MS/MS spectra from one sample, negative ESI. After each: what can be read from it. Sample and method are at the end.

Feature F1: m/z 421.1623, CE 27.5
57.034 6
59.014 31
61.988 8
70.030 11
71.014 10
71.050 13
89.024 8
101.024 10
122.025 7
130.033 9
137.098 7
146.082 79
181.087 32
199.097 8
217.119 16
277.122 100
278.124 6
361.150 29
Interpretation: Fragments with one fitting formula: 146.082 C6H12NO3-, 137.098 C9H13O-, 122.025 C6H4NO2-, 101.024 C4H5O3-, 89.024 C3H5O3-, 71.050 C4H7O-, 71.014 C3H3O2-, 70.030 C3H4NO-, 59.014 C2H3O2-, 57.034 C3H5O-. Formula: undetermined. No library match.

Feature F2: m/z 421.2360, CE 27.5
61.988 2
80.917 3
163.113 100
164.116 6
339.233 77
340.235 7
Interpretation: Fragments with one fitting formula: 163.113 C11H15O-. Formula: undetermined. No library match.

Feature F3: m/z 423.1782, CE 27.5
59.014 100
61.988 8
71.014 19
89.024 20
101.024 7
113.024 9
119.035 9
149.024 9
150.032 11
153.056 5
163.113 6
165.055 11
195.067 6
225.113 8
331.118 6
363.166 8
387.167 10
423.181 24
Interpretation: Fragments with one fitting formula: 153.056 C8H9O3-, 113.024 C5H5O3-, 101.024 C4H5O3-, 89.024 C3H5O3-, 71.014 C3H3O2-, 59.014 C2H3O2-. Possible markers: 89.024 (lactate). Formula: undetermined. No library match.

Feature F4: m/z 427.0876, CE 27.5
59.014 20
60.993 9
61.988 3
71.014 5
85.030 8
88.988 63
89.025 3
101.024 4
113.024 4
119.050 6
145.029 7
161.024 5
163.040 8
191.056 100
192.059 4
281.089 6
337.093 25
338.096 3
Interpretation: Best ion formula, uncertain: C18H19O12-.
Annotated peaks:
  337.093 C16H17O8- loss of C2H2O4
  191.056 C7H11O6-
  163.040 C9H7O3-
  161.024 C9H5O3-
  145.029 C9H5O2-
  119.050 C8H7O-
  101.024 C4H5O3-
  88.988 C2HO4-
  85.030 C4H5O2-
  71.014 C3H3O2-
  60.993 CHO3-
  59.014 C2H3O2-

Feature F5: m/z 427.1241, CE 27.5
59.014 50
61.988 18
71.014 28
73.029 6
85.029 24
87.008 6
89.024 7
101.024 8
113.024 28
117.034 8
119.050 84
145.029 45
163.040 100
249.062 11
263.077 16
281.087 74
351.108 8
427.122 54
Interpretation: Fragments with one fitting formula: 119.050 C8H7O-, 113.024 C5H5O3-, 101.024 C4H5O3-, 89.024 C3H5O3-, 87.008 C3H3O3-, 85.029 C4H5O2-, 73.029 C3H5O2-, 71.014 C3H3O2-, 59.014 C2H3O2-. Possible markers: 113.024 (hexuronic acid or hexose fragment). Tentative formulas, best first: C19H28BrN2O4-, score 0.11. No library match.

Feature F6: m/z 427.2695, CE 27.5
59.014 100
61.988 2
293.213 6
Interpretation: Best ion formula, uncertain: C23H39O7-.
Annotated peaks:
  293.213 C18H29O3- loss of C5H10O4
  59.014 C2H3O2-

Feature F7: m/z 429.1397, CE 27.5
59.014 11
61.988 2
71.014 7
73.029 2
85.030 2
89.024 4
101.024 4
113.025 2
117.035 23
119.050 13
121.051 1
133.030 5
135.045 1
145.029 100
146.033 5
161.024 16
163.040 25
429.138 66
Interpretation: Tentative formulas, best first: C19H25O11-, score 0.85. The first would be C19H26O11 as [M-H]-. Assuming C19H25O11-: main product ions: 163.040 C9H7O3-, 161.024 C9H5O3-, 145.029 C9H5O2-, 133.030 C8H5O2-, 119.050 C8H7O-, 117.035 C8H5O-, 89.024 C3H5O3-, 71.014 C3H3O2-, 59.014 C2H3O2-. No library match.

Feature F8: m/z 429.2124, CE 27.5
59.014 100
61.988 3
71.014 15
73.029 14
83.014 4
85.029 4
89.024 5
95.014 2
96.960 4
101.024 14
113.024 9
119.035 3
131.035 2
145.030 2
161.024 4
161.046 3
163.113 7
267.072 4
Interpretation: Likely formula C21H34O9 ([M-H]-, ion C21H33O9-).
Annotated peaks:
  163.113 C11H15O-
  113.024 C5H5O3-
  101.024 C4H5O3-
  89.024 C3H5O3-
  85.029 C4H5O2-
  73.029 C3H5O2-
  71.014 C3H3O2-
  59.014 C2H3O2-

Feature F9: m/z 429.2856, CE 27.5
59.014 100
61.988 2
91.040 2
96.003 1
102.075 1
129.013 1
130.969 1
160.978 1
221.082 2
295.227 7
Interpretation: Best ion formula, uncertain: C23H41O7-.
Annotated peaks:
  59.014 C2H3O2-

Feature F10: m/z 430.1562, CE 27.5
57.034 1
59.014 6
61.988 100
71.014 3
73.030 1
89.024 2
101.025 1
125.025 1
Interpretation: Fragments with one fitting formula: 59.014 C2H3O2-. Tentative formulas, best first: C15H28NO13-, score 0.88. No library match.

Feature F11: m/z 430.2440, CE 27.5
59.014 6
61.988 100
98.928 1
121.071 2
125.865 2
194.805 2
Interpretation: Fragments with one fitting formula: 59.014 C2H3O2-. Tentative formulas, best first: C21H36NO8-, score 0.51. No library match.

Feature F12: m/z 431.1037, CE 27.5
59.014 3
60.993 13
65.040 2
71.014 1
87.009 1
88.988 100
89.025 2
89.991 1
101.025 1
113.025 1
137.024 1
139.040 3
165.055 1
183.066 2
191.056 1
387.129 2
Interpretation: Tentative formulas, best first: C14H23O15-, score 0.75; C19H19N4O6S-, score 0.23. Assuming C14H23O15-: peaks explained: 88.988 C2HO4-, 60.993 CHO3-. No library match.

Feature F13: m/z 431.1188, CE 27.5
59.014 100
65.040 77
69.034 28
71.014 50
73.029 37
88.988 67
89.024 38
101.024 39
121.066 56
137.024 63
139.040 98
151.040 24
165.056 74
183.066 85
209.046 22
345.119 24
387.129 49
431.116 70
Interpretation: Neutral losses: CO2 to 387.129, C3H2O3 to 345.119. Tentative formulas, best first: C18H23O12-, score 0.71; C22H25O5P2-, score 0.09. The first would be C18H24O12 as [M-H]-. Assuming C18H23O12-: fragment formulas: 387.129 C17H23O10-, 209.046 C10H9O5-, 183.066 C9H11O4-, 165.056 C9H9O3-, 151.040 C8H7O3-, 139.040 C7H7O3-, 137.024 C7H5O3-, 121.066 C8H9O-, 101.024 C4H5O3-, 89.024 C3H5O3-, 88.988 C2HO4-, 73.029 C3H5O2-, 71.014 C3H3O2-, 69.034 C4H5O-, 65.040 C5H5-, 59.014 C2H3O2-. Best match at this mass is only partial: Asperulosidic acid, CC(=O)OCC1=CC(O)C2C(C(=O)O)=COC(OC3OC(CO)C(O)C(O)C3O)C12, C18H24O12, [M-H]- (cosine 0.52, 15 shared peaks). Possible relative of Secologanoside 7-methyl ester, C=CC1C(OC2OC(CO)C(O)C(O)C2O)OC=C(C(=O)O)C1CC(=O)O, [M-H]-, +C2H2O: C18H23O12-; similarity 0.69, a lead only.

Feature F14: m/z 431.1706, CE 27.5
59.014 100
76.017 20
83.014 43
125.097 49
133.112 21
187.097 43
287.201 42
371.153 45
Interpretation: Best ion formula, uncertain: C23H27O8-.
Annotated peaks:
  187.097 C9H15O4-
  125.097 C8H13O-
  83.014 C4H3O2-
  59.014 C2H3O2-

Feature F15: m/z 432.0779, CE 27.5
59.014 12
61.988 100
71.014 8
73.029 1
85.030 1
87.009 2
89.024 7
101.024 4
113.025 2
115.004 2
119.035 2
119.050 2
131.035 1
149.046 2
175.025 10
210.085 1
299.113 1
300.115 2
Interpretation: Fragments with one fitting formula: 89.024 C3H5O3-, 71.014 C3H3O2-, 59.014 C2H3O2-. Formula: undetermined. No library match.

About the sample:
Source given for the study: Forsythia viridissima
Acquired on: Q Exactive
Title: Reference metabolome of Forsythia viridissima, several tissues, redundant spectra removed
